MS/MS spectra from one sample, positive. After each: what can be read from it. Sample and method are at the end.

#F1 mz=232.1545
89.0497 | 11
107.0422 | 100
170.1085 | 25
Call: Tentative composition C11H22NO4+. Much of the strong signal is not assigned to this ion. Eluted at 181 s.

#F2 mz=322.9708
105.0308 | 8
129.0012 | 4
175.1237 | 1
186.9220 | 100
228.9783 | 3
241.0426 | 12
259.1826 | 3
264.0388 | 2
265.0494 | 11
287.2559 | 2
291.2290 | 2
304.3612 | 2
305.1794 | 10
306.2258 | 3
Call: Likely salt cluster ion: C6H6O6F3Na4+. This scan alone may not settle the call. Eluted at 172 s.

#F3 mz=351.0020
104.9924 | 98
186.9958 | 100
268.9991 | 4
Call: Likely salt cluster ion: C8H12O8Na5+. Eluted at 158 s.

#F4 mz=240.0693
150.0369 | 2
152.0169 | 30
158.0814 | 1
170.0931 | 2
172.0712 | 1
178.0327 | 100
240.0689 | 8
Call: Formula candidates: C11H14NO3S+ (score 0.89, explains 88%). If right, neutral C11H13NO3S, [M+H]+. If C11H14NO3S+: peaks explained: 178.0327 C9H8NOS+, 152.0169 C7H6NOS+. Eluted at 177 s.

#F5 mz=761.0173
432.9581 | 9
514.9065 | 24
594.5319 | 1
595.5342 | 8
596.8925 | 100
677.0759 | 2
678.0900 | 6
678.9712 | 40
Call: Likely salt cluster ion: C18H27O18Na10+. This scan alone may not settle the call. Eluted at 160 s.

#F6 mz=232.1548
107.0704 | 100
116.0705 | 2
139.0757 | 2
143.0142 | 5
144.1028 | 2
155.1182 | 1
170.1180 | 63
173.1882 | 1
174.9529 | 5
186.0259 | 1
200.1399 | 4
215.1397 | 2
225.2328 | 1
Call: Tentative composition C11H22NO4+. Eluted at 171 s.
Peak formulas, by exact mass: 107.0704 C4H11O3+ loss of C7H11NO; 170.1180 C9H16NO2+ loss of C2H6O2

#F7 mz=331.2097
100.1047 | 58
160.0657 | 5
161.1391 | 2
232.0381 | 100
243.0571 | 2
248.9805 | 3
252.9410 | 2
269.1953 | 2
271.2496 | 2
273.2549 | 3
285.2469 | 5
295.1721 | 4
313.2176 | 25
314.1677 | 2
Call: Ion formula C15H32NaO6+; adduct and structure open. Another ion of the same compound would help confirm this. Much of the strong signal is not assigned to this ion. Eluted at 174 s.

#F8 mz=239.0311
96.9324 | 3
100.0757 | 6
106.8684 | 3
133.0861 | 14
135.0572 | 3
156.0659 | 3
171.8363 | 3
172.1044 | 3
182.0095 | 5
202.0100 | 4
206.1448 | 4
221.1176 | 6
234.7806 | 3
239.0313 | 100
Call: Not annotated. Eluted at 187 s.

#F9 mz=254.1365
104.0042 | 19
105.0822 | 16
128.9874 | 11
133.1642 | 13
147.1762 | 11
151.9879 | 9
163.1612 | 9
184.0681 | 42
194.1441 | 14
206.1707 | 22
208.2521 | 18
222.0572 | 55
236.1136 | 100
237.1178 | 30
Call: Tentative composition C11H21NNaO4+. Another ion of the same compound would help confirm this. Much of the strong signal is not assigned to this ion. Eluted at 161 s.

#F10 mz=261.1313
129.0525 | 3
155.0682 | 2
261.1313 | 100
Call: Tentative composition C10H22NaO6+. Eluted at 163 s.
Peak formulas, by exact mass: 129.0525 C4H10NaO3+ loss of C6H12O3; 155.0682 C6H12NaO3+ loss of C4H10O3; 261.1313 precursor

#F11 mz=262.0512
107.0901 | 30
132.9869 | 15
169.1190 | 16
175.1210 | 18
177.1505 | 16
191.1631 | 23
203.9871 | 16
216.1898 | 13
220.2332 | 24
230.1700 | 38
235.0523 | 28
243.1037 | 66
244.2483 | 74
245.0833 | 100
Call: Tentative composition C11H13NNaO3S+. Another ion of the same compound would help confirm this. Much of the strong signal is not assigned to this ion. Eluted at 187 s.

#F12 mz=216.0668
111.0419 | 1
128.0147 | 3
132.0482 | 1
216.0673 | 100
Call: Likely formula C7H15NO3S ([M+Na]+, ion C7H15NNaO3S+). Eluted at 168 s.
Peak formulas, by exact mass: 111.0419 C4H8NaO2+ loss of C3H7NOS; 128.0147 C3H7NNaOS+ loss of C4H8O2; 132.0482 C5H10NOS+ loss of C2H5NaO2; 216.0673 precursor

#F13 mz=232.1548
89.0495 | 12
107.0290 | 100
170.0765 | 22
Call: Tentative composition C11H22NO4+. This scan alone may not settle the call. Much of the strong signal is not assigned to this ion. Eluted at 171 s.

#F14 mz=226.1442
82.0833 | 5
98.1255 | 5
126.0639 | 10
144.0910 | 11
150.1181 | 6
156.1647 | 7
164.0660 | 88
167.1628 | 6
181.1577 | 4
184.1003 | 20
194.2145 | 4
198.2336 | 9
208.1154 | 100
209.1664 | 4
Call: Tentative composition C12H20NO3+. Much of the strong signal is not assigned to this ion. Eluted at 178 s.

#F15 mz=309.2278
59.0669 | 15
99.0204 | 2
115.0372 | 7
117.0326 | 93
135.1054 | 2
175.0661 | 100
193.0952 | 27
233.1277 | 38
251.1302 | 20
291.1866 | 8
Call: Ion formula C15H33O6+; adduct and structure open. This scan alone may not settle the call. Much of the strong signal is not assigned to this ion. Eluted at 175 s.

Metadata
Source: Homo sapiens
Acquired on: LTQ Orbitrap Velos
Material: cells
Strain: HEK293T-ACE2
Treatment: SARS-CoV-2 infection (USA-WA1/2020)
Data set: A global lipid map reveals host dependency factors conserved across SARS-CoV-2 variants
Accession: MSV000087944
